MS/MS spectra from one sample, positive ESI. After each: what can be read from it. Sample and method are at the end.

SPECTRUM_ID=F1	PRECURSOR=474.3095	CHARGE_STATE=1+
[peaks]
Mz:83.086, rel_int:23;
Mz:83.909, rel_int:10;
Mz:85.102, rel_int:108, label:C6H13+;
Mz:87.044, rel_int:15;
Mz:89.060, rel_int:894, label:C4H9O2+;
Mz:97.101, rel_int:40, label:C7H13+;
Mz:98.080, rel_int:11;
Mz:107.071, rel_int:58, label:C4H11O3+;
Mz:111.118, rel_int:19;
Mz:125.133, rel_int:15;
Mz:133.086, rel_int:427, label:C6H13O3+;
Mz:141.091, rel_int:11;
Mz:151.097, rel_int:45, label:C6H15O4+;
Mz:177.112, rel_int:90, label:C8H17O4+;
Mz:195.123, rel_int:491, label:C8H19O5+;
Mz:271.264, rel_int:33;
Mz:377.327, rel_int:999, label:C21H45O5+ (loss of H3NO3S)
//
[M+NH4]+ of C21H44O8S; a weak lead is CCCCCCCCCCCCCOCCOCCOCCOCCOS(=O)(=O)O or something close to it. Likely class: Organic sulfuric acids and derivatives. tR 713 s.
Ranked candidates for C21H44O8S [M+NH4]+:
63% CCCCCCCCCCCCCOCCOCCOCCOCCOS(=O)(=O)O
37% something else

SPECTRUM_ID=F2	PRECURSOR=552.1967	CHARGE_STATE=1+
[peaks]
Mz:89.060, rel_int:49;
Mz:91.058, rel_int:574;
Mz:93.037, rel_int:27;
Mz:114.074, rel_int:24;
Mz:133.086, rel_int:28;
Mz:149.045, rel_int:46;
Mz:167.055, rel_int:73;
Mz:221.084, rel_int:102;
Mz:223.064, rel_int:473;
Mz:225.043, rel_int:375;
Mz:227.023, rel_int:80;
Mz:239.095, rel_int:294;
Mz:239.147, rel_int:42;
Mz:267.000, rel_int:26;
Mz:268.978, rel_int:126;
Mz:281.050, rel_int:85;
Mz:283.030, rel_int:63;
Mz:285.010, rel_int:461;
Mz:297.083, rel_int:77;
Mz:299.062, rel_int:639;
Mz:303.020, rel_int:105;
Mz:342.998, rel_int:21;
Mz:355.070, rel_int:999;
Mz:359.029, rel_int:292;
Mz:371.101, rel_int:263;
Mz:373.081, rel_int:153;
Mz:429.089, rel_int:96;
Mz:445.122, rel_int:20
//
Likely siloxane background ion. tR 733 s.

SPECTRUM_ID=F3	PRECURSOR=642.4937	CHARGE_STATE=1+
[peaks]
Mz:85.029, rel_int:536, label:C4H5O2+;
Mz:85.102, rel_int:38;
Mz:89.060, rel_int:110;
Mz:99.045, rel_int:45, label:C5H7O2+;
Mz:128.047, rel_int:21;
Mz:133.086, rel_int:34;
Mz:133.102, rel_int:14;
Mz:137.096, rel_int:17;
Mz:155.107, rel_int:16;
Mz:161.096, rel_int:40;
Mz:165.055, rel_int:13;
Mz:175.112, rel_int:154, label:C12H15O+;
Mz:193.123, rel_int:12;
Mz:195.123, rel_int:62, label:C8H19O5+;
Mz:203.107, rel_int:71, label:C13H15O2+;
Mz:209.081, rel_int:35;
Mz:221.117, rel_int:500, label:C13H17O3+;
Mz:237.149, rel_int:13;
Mz:243.232, rel_int:30;
Mz:247.133, rel_int:14;
Mz:265.144, rel_int:105, label:C15H21O4+;
Mz:277.180, rel_int:35;
Mz:321.206, rel_int:999;
Mz:349.295, rel_int:63, label:C19H41O5+;
Mz:365.233, rel_int:13;
Mz:471.295, rel_int:22;
Mz:625.461, rel_int:16;
Mz:642.496, rel_int:24, label:C36H68NO8+ precursor
//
Ion C36H68NO8+, likely [M+NH4]+ of C36H64O8; structure open. tR 708 s.

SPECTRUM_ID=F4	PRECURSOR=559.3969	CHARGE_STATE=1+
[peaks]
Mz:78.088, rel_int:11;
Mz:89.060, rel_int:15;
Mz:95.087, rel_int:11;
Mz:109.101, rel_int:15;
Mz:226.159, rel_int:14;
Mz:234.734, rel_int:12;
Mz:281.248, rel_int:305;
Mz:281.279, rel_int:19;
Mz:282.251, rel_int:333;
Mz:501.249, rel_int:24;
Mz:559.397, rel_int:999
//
Tentative composition C32H56NaO6+. Another ion of the same compound would help confirm this. tR 714 s.

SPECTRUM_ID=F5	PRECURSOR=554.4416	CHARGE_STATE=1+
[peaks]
Mz:85.029, rel_int:858, label:C4H5O2+;
Mz:85.102, rel_int:17;
Mz:89.060, rel_int:61;
Mz:107.071, rel_int:43, label:C4H11O3+;
Mz:133.101, rel_int:20;
Mz:137.096, rel_int:15;
Mz:161.096, rel_int:72, label:C11H13O+;
Mz:165.055, rel_int:12;
Mz:175.112, rel_int:222, label:C12H15O+;
Mz:179.107, rel_int:11;
Mz:193.123, rel_int:14;
Mz:203.107, rel_int:103, label:C13H15O2+;
Mz:221.117, rel_int:999, label:C13H17O3+;
Mz:261.243, rel_int:31;
Mz:265.146, rel_int:16;
Mz:277.180, rel_int:139;
Mz:277.215, rel_int:16;
Mz:321.206, rel_int:118;
Mz:383.243, rel_int:71
//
Ion C32H60NO6+, likely [M+NH4]+ of C32H56O6; structure open. tR 719 s.

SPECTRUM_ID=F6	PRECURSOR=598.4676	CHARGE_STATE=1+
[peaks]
Mz:85.029, rel_int:789, label:C4H5O2+;
Mz:85.102, rel_int:28;
Mz:89.060, rel_int:70;
Mz:99.045, rel_int:22;
Mz:133.086, rel_int:29;
Mz:133.102, rel_int:14;
Mz:137.096, rel_int:16;
Mz:151.097, rel_int:93, label:C6H15O4+;
Mz:161.096, rel_int:47, label:C11H13O+;
Mz:165.055, rel_int:13;
Mz:175.112, rel_int:186, label:C12H15O+;
Mz:188.084, rel_int:10;
Mz:193.122, rel_int:13;
Mz:203.107, rel_int:82, label:C13H15O2+;
Mz:209.081, rel_int:14;
Mz:221.117, rel_int:999, label:C13H17O3+;
Mz:243.231, rel_int:12;
Mz:265.144, rel_int:51, label:C15H21O4+;
Mz:277.180, rel_int:110;
Mz:305.269, rel_int:43, label:C17H37O4+;
Mz:321.206, rel_int:568;
Mz:409.257, rel_int:14;
Mz:427.269, rel_int:62;
Mz:581.438, rel_int:17
//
Ion C34H64NO7+, likely [M+NH4]+ of C34H60O7; structure open. tR 717 s.

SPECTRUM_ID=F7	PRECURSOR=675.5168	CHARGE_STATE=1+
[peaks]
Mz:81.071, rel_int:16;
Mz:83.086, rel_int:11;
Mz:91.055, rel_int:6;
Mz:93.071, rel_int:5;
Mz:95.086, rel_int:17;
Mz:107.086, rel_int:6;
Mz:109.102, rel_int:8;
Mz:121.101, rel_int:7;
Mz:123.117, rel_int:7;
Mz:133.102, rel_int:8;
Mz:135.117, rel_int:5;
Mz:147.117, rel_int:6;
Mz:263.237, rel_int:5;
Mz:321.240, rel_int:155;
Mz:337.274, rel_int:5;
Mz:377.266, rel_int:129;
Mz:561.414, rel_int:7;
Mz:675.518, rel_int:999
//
Ion formula C39H72NaO7+; adduct and structure open. tR 714 s.

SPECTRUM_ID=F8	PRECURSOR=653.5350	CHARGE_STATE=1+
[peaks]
Mz:79.055, rel_int:139, label:C6H7+;
Mz:81.071, rel_int:474, label:C6H9+;
Mz:83.086, rel_int:134, label:C6H11+;
Mz:91.055, rel_int:73, label:C7H7+;
Mz:93.070, rel_int:268, label:C7H9+;
Mz:95.086, rel_int:535, label:C7H11+;
Mz:97.102, rel_int:101, label:C7H13+;
Mz:105.071, rel_int:119, label:C8H9+;
Mz:107.086, rel_int:131, label:C8H11+;
Mz:109.102, rel_int:243, label:C8H13+;
Mz:119.086, rel_int:128, label:C9H11+;
Mz:121.101, rel_int:207, label:C9H13+;
Mz:123.117, rel_int:142, label:C9H15+;
Mz:133.102, rel_int:78, label:C10H13+;
Mz:135.117, rel_int:153, label:C10H15+;
Mz:137.133, rel_int:84, label:C10H17+;
Mz:147.117, rel_int:79, label:C11H15+;
Mz:149.133, rel_int:127, label:C11H17+;
Mz:161.133, rel_int:100, label:C12H17+;
Mz:163.148, rel_int:84, label:C12H19+;
Mz:175.149, rel_int:83, label:C13H19+;
Mz:245.227, rel_int:57, label:C18H29+;
Mz:261.221, rel_int:122, label:C18H29O+;
Mz:263.237, rel_int:90, label:C18H31O+;
Mz:337.274, rel_int:562, label:C21H37O3+;
Mz:339.290, rel_int:118, label:C21H39O3+;
Mz:599.504, rel_int:999;
Mz:617.515, rel_int:395, label:C39H69O5+ (loss of 2 H2O)
//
Tentative composition C39H73O7+. tR 712 s.

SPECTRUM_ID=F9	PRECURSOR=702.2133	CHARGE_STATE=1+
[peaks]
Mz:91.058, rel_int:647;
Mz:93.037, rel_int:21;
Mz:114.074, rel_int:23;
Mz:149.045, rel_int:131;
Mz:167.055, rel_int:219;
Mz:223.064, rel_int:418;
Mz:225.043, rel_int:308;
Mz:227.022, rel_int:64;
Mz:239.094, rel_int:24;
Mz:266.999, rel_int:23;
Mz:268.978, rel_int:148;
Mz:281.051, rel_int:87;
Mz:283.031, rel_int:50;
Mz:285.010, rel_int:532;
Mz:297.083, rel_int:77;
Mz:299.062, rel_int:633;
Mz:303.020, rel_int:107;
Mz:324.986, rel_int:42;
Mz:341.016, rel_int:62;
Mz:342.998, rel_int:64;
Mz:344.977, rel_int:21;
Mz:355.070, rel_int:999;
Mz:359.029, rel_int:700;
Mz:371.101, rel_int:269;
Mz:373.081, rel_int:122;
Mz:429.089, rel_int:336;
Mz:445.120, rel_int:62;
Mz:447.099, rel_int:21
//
Likely siloxane background ion. tR 714 s.

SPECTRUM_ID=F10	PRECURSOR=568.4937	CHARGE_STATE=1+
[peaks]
Mz:79.055, rel_int:12;
Mz:81.071, rel_int:52, label:C6H9+;
Mz:83.086, rel_int:67, label:C6H11+;
Mz:85.102, rel_int:10;
Mz:88.040, rel_int:14;
Mz:90.056, rel_int:999, label:C3H8NO2+;
Mz:93.070, rel_int:24;
Mz:95.086, rel_int:45, label:C7H11+;
Mz:97.065, rel_int:12;
Mz:97.102, rel_int:54, label:C7H13+;
Mz:107.086, rel_int:31;
Mz:109.102, rel_int:23;
Mz:111.117, rel_int:15;
Mz:121.101, rel_int:72, label:C9H13+;
Mz:123.117, rel_int:25;
Mz:135.117, rel_int:59, label:C10H15+;
Mz:137.133, rel_int:14;
Mz:149.133, rel_int:19;
Mz:163.149, rel_int:11;
Mz:219.211, rel_int:37;
Mz:237.221, rel_int:103, label:C16H29O+;
Mz:266.248, rel_int:61, label:C17H32NO+;
Mz:294.244, rel_int:28;
Mz:312.254, rel_int:18;
Mz:326.269, rel_int:344;
Mz:344.279, rel_int:130;
Mz:443.334, rel_int:15
//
Ion C34H66NO5+, likely [M+H]+ of C34H65NO5; structure open. tR 712 s.
Ranked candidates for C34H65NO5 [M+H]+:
8% COC(=O)CNC(=O)CC(CCCCCCCCCCC(C)C)OC(=O)CCCCCCCCCCCC(C)C (in silico)
7% CCCCCCCCCCCCCC(CC(=O)NCC(=O)OC)OC(=O)CCCCCCCCCCCC(C)C (in silico)
85% something else

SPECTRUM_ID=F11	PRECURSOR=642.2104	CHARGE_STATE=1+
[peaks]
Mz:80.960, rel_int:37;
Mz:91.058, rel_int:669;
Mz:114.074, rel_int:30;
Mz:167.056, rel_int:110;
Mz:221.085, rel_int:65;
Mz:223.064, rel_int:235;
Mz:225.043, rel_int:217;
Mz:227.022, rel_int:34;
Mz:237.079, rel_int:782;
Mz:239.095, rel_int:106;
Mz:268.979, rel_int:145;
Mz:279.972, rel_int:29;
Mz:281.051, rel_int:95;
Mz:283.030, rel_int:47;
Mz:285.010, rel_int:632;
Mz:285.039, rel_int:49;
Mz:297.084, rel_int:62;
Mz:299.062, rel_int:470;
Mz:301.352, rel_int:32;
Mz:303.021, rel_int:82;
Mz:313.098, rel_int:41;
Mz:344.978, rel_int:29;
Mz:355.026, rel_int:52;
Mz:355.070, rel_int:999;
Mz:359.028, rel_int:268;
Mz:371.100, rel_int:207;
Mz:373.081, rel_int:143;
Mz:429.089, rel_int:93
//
Likely siloxane background ion. tR 735 s.

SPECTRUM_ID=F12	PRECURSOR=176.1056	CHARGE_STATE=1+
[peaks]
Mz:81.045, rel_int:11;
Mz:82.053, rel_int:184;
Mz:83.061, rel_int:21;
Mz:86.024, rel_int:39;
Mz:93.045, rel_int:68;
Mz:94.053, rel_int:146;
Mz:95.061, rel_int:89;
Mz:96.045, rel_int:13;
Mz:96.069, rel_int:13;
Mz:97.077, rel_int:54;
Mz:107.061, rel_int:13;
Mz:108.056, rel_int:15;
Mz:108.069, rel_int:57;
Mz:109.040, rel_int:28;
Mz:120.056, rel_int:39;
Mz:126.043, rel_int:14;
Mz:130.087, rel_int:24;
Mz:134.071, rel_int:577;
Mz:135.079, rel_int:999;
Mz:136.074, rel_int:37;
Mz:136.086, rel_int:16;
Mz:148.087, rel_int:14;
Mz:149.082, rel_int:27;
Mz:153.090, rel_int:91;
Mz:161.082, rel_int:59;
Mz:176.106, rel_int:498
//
By mass alone: 134.071 C7H8N3+, 97.077 C5H9N2+. tR 716 s.

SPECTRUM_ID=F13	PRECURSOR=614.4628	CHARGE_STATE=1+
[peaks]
Mz:95.953, rel_int:58;
Mz:181.049, rel_int:73;
Mz:189.128, rel_int:65, label:C13H17O+;
Mz:209.117, rel_int:333;
Mz:237.112, rel_int:999, label:C13H17O4+;
Mz:293.174, rel_int:554;
Mz:337.202, rel_int:117, label:C19H29O5+;
Mz:394.971, rel_int:65;
Mz:430.862, rel_int:68;
Mz:520.230, rel_int:63;
Mz:551.065, rel_int:75
//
Ion C34H64NO8+, likely [M+NH4]+ of C34H60O8; structure open. A better scan would help confirm this. tR 708 s.

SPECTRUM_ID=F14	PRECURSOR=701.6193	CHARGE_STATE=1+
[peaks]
Mz:81.071, rel_int:35;
Mz:91.055, rel_int:37;
Mz:95.086, rel_int:41, label:C7H11+;
Mz:105.070, rel_int:406, label:C8H9+;
Mz:109.102, rel_int:29;
Mz:117.070, rel_int:286, label:C9H9+;
Mz:122.097, rel_int:32;
Mz:123.117, rel_int:20;
Mz:131.086, rel_int:320, label:C10H11+;
Mz:141.070, rel_int:32;
Mz:143.086, rel_int:62, label:C11H11+;
Mz:145.101, rel_int:143, label:C11H13+;
Mz:155.086, rel_int:21;
Mz:157.102, rel_int:37;
Mz:159.117, rel_int:40;
Mz:169.102, rel_int:27;
Mz:171.117, rel_int:20;
Mz:173.133, rel_int:46, label:C13H17+;
Mz:185.134, rel_int:23;
Mz:187.148, rel_int:44, label:C14H19+;
Mz:201.165, rel_int:38;
Mz:215.180, rel_int:21;
Mz:337.290, rel_int:21;
Mz:355.300, rel_int:136, label:C25H39O+;
Mz:367.300, rel_int:70, label:C26H39O+;
Mz:384.326, rel_int:999, label:C26H42NO+;
Mz:401.353, rel_int:535;
Mz:665.599, rel_int:360, label:C44H77N2O2+ (loss of 2 H2O)
//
[M+H]+ of C44H80N2O4; a weak lead is CCCCCCC(O)CCCCCCCCCCC(=O)NCc1cccc(CNC(=O)CCCCCCCCCCC(O)CCCCCC)c1 or something close to it. tR 726 s.
Ranked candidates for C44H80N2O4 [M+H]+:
53% CCCCCCC(O)CCCCCCCCCCC(=O)NCc1cccc(CNC(=O)CCCCCCCCCCC(O)CCCCCC)c1
47% something else

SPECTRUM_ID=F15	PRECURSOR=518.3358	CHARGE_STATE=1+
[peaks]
Mz:83.086, rel_int:28;
Mz:85.102, rel_int:123, label:C6H13+;
Mz:89.060, rel_int:999, label:C4H9O2+;
Mz:97.102, rel_int:45, label:C7H13+;
Mz:133.086, rel_int:585, label:C6H13O3+;
Mz:151.097, rel_int:48, label:C6H15O4+;
Mz:169.158, rel_int:20;
Mz:177.113, rel_int:71, label:C8H17O4+;
Mz:195.122, rel_int:24;
Mz:197.212, rel_int:19;
Mz:207.878, rel_int:20;
Mz:218.209, rel_int:19;
Mz:239.149, rel_int:202;
Mz:271.263, rel_int:52;
Mz:315.290, rel_int:27;
Mz:421.353, rel_int:744, label:C23H49O6+ (loss of H3NO3S)
//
[M+NH4]+ of C23H48O9S; probably CCCCCCCCCCCCCOCCOCCOCCOCCOCCOS(=O)(=O)O or a near isomer. tR 719 s.
Ranked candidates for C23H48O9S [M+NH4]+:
70% CCCCCCCCCCCCCOCCOCCOCCOCCOCCOS(=O)(=O)O
30% something else

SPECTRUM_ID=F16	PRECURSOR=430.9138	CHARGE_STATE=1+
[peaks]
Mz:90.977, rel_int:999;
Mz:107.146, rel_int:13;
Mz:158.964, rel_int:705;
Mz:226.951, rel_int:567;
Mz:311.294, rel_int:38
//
Probably not a sample metabolite as such: salt cluster ion, C6H6O12Na7+. tR 734 s.

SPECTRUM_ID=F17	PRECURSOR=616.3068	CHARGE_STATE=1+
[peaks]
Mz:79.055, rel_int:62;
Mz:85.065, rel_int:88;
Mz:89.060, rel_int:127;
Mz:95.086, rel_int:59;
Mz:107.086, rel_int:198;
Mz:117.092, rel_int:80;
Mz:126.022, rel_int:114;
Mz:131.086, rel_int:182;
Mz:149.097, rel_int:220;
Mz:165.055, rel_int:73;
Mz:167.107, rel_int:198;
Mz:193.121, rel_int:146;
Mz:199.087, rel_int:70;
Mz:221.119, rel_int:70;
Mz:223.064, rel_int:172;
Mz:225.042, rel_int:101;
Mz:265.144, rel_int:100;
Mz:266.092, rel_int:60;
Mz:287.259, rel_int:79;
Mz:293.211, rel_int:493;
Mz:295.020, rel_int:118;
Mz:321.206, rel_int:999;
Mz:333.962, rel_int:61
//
By mass alone: 149.097 C10H13O+, 131.086 C10H11+, 117.092 C6H13O2+, 107.086 C8H11+, 95.086 C7H11+, 89.060 C4H9O2+, 85.065 C5H9O+, 79.055 C6H7+. tR 710 s.

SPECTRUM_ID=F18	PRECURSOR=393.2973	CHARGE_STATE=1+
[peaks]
Mz:85.102, rel_int:43, label:C6H13+;
Mz:89.060, rel_int:327;
Mz:90.063, rel_int:37;
Mz:109.102, rel_int:62, label:C8H13+;
Mz:133.086, rel_int:54;
Mz:142.929, rel_int:31;
Mz:149.024, rel_int:100;
Mz:150.027, rel_int:110;
Mz:151.097, rel_int:143, label:C6H15O4+;
Mz:275.855, rel_int:34;
Mz:281.173, rel_int:44, label:C14H26NaO4+;
Mz:376.351, rel_int:43;
Mz:393.298, rel_int:999, label:C22H42NaO4+ precursor
//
Tentative composition C22H42NaO4+. tR 711 s.

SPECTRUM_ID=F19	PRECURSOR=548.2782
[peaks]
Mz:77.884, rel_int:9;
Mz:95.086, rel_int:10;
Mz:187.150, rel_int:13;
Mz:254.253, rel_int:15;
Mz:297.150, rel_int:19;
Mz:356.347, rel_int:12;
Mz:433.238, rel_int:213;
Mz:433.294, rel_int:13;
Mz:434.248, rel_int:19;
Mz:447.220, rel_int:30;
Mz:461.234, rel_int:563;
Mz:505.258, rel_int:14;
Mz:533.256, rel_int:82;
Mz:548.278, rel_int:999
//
Ranked ion formulas (unconfirmed): C29H43NO7P+ (score 0.12, explains 79%). tR 725 s.

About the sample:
Source given for the study: environmental samples
Instrument: Q Exactive
Study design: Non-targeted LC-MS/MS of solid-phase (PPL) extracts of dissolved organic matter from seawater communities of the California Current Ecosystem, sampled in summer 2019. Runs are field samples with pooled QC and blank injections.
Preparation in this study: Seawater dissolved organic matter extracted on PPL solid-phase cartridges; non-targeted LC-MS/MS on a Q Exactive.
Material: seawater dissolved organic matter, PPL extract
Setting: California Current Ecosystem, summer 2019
Extract: PPL solid-phase extraction
Project: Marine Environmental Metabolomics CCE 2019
